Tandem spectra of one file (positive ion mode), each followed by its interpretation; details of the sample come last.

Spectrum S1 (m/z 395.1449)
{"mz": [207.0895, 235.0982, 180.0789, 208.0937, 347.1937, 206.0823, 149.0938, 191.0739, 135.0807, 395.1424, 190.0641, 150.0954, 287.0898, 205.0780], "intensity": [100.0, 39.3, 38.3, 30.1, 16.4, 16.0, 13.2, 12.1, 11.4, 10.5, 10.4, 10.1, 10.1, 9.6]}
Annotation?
Tentative formulas, best first: C18H23N2O8+ 0.33. Retention time: 6.9 min.

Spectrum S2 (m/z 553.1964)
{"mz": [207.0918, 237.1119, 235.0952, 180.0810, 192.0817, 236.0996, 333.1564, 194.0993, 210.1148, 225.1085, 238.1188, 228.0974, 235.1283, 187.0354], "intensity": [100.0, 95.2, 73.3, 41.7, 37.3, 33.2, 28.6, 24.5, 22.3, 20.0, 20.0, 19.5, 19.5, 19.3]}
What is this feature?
[M+H]+ of C27H29ClN6O5; probably Elisartan, CCCCc1nc(Cl)c(C(=O)OC(C)OC(=O)OCC)n1Cc1ccc(-c2ccccc2-c2nn[nH]n2)cc1 or a near isomer. Retention time: 7.4 min.
Ranked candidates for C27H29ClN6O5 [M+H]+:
Elisartan, CCCCc1nc(Cl)c(C(=O)OC(C)OC(=O)OCC)n1Cc1ccc(-c2ccccc2-c2nn[nH]n2)cc1 0.45
Allisartan isoproxil, CCCCc1nc(Cl)c(C(=O)OCOC(=O)OC(C)C)n1Cc1ccc(-c2ccccc2-c2nn[nH]n2)cc1 0.13
other 0.42
Annotated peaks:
m/z 180.0810 C13H10N+
m/z 192.0817 C14H10N+
m/z 207.0918 C14H11N2+
m/z 225.1085 C8H13N6O2+
m/z 238.1188 C11H16N3O3+

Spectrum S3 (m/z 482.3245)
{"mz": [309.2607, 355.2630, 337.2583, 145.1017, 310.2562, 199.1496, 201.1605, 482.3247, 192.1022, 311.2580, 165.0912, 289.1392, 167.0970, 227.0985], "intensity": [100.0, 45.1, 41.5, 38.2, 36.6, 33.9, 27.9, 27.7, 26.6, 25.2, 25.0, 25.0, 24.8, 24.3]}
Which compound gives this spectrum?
Tentative composition C30H44NO4+. A better scan would help confirm this. Retention time: 9.0 min.

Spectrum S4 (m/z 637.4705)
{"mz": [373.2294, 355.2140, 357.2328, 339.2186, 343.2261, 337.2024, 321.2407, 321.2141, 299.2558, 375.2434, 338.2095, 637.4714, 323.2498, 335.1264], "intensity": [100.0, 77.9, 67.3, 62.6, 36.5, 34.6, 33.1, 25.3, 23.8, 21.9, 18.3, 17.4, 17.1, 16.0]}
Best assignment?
Unassigned. Retention time: 10.6 min.

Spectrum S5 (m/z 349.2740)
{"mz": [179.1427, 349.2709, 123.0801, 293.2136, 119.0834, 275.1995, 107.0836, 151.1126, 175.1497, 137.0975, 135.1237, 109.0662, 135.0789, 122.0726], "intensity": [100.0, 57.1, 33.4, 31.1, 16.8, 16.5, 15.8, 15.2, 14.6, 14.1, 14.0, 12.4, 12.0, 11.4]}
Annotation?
Precursor loses C4H8 to 293.2136. Tentative formulas, best first: C22H37O3+ 0.93. Under C22H37O3+: assigned ions: 293.2136 C18H29O3+, 275.1995 C18H27O2+, 179.1427 C12H19O+, 175.1497 C13H19+, 151.1126 C10H15O+, 137.0975 C9H13O+, 123.0801 C8H11O+, 109.0662 C7H9O+. Retention time: 10.6 min.

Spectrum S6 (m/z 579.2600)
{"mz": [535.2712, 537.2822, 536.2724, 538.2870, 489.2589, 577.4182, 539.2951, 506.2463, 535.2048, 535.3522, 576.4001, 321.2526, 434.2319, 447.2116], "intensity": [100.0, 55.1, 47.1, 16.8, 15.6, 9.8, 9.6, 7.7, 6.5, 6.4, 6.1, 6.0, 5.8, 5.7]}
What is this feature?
Tentative composition C34H35N4O5+. Much of the strong signal is not assigned to this ion. Retention time: 11.1 min.

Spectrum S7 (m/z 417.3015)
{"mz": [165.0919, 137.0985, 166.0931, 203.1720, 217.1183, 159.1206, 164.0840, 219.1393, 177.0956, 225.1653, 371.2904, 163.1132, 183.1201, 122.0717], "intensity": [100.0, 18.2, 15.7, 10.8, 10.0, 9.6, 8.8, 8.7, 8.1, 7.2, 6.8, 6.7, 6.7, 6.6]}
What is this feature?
Tentative composition C26H41O4+. A better scan would help confirm this. Retention time: 11.7 min.
Annotated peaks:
m/z 163.1132 C11H15O+
m/z 165.0919 C10H13O2+
m/z 219.1393 C14H19O2+
m/z 225.1653 C17H21+

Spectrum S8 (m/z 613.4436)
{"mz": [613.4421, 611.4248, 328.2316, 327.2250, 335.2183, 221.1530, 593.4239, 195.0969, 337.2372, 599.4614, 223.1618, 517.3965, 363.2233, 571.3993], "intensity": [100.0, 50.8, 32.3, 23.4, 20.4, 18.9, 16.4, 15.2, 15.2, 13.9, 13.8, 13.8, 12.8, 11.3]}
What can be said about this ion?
Precursor loses C3H6 to 571.3993. Retention time: 12.7 min.

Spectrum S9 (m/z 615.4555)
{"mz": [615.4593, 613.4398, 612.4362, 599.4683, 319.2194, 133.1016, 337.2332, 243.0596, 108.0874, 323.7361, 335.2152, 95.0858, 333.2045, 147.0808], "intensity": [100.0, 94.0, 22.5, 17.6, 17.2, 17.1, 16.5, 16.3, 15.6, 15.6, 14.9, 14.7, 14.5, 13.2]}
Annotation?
Fragments with one fitting formula: 133.1016 C10H13+, 95.0858 C7H11+. Retention time: 12.8 min.

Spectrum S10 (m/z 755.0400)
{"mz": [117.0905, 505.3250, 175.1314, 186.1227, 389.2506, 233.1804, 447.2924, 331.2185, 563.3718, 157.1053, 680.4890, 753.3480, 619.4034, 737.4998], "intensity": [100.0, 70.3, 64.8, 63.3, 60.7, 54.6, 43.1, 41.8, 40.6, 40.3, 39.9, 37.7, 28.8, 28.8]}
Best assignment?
Not annotated. Retention time: 13.4 min.

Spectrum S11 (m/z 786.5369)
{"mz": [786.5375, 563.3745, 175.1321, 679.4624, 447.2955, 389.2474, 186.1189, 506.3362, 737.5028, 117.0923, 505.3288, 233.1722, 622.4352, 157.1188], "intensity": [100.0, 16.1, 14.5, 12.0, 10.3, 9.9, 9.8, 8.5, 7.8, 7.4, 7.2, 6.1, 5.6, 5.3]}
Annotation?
Fragments with one fitting formula: 117.0923 C6H13O2+. Retention time: 13.7 min.

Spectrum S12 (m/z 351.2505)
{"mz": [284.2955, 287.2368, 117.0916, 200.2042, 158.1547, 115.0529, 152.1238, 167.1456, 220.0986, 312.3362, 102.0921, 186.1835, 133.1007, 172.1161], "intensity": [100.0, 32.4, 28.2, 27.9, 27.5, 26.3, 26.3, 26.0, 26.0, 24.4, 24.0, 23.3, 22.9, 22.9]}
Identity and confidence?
Precursor loses CH2O2 + H2O to 287.2368. Retention time: 13.8 min.

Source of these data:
Organism: Homo sapiens
MS platform: maXis
Study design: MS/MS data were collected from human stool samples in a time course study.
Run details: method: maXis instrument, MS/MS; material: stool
Study: Human Stool Study from Human Stool
Repository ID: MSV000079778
